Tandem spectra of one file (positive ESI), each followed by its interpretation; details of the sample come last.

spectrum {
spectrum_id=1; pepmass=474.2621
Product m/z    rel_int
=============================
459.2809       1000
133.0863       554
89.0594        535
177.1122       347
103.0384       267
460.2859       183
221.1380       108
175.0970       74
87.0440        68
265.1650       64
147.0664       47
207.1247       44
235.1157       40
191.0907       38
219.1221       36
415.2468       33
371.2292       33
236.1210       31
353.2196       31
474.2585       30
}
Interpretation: Low-mass fragments fit 133.0863 C6H13O3+, 103.0384 C4H7O3+, 89.0594 C4H9O2+, 87.0440 C4H7O2+. tR 2.7 min.

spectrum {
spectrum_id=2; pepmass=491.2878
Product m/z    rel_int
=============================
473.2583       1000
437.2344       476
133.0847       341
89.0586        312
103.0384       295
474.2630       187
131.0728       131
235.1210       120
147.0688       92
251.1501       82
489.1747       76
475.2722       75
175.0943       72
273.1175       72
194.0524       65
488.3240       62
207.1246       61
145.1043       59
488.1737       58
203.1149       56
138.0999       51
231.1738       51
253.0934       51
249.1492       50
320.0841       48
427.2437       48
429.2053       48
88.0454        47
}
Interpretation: Low-mass fragments fit 103.0384 C4H7O3+, 89.0586 C4H9O2+. tR 2.8 min.

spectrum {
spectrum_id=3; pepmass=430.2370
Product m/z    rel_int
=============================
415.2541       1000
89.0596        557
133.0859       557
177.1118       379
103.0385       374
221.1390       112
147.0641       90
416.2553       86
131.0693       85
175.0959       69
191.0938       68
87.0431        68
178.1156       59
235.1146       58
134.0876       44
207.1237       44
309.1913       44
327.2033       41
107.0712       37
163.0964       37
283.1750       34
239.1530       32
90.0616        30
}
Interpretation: Low-mass fragments fit 133.0859 C6H13O3+, 103.0385 C4H7O3+, 89.0596 C4H9O2+, 87.0431 C4H7O2+. tR 2.6 min.

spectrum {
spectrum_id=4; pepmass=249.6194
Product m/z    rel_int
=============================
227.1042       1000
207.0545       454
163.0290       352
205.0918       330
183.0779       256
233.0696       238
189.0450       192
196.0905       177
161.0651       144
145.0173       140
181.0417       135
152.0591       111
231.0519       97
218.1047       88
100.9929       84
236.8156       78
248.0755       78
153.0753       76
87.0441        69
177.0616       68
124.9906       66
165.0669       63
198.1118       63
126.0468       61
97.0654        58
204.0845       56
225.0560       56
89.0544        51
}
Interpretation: Not annotated. tR 2.7 min.

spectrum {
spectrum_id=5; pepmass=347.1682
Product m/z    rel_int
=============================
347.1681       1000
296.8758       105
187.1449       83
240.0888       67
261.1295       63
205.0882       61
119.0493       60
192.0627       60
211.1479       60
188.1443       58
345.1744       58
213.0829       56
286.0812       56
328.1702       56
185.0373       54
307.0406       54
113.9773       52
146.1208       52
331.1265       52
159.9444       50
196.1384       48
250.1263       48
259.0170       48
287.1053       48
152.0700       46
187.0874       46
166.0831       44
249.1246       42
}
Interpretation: Ion formula probably C14H28NaO8+. This ion alone may not settle the call. tR 2.7 min.

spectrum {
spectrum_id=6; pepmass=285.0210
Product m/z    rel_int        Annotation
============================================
156.0116       1000           C6H6NO2S+ from *S(=O)(=O)c1ccc(N)cc1
285.0204       591            C10H10ClN4O2S+ precursor
108.0443       215            C6H6NO+
92.0493        147            C6H6N+ from *c1ccc(N)cc1
157.0150       96
120.0588       32
130.0170       31
}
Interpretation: Likely Sulfachloropyridazine, Nc1ccc(S(=O)(=O)Nc2ccc(Cl)nn2)cc1 (C10H9ClN4O2S, [M+H]+). tR 2.8 min.
Ranked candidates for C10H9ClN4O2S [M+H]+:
Sulfachloropyridazine, Nc1ccc(S(=O)(=O)Nc2ccc(Cl)nn2)cc1 (0.90)
Sulfaclozine, Nc1ccc(S(=O)(=O)Nc2cncc(Cl)n2)cc1 (0.04)
other (0.06)

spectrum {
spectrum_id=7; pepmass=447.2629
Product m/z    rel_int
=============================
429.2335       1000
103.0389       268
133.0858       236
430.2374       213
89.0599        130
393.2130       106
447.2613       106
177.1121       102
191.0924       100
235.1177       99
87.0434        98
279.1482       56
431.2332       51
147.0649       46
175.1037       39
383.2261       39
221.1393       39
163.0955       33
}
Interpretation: Low-mass fragments fit 103.0389 C4H7O3+, 89.0599 C4H9O2+, 87.0434 C4H7O2+. tR 2.6 min.

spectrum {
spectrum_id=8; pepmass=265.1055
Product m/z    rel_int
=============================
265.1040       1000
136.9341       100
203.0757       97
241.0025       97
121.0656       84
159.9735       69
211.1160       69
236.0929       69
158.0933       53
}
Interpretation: Ion formula probably C12H18NaO5+. This ion alone may not settle the call. tR 2.7 min.

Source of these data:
Sample origin: Homo sapiens
Instrument: maXis
Study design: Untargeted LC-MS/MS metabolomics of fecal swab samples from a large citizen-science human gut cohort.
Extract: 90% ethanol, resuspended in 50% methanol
Material: feces
Clinical group: healthy
Dataset: AmericanGut3K dataset
Accession: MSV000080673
